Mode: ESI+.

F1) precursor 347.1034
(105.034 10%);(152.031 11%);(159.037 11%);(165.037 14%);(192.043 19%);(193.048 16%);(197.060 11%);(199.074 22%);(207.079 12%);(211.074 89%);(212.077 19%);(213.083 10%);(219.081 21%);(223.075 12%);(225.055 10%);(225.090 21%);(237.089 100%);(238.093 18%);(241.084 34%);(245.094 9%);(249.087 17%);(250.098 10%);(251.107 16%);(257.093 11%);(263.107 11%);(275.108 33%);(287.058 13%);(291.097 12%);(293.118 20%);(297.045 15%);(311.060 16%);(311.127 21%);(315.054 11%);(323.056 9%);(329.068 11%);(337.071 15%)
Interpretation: Candidate ion formulas, none certain: C17H19N2O4S+ (87% of fragment height). Precursor loses HCl to 311.127. Retention time: 210 s.

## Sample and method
Organism or sample type: Homo sapiens
MS platform: maXis
Preparation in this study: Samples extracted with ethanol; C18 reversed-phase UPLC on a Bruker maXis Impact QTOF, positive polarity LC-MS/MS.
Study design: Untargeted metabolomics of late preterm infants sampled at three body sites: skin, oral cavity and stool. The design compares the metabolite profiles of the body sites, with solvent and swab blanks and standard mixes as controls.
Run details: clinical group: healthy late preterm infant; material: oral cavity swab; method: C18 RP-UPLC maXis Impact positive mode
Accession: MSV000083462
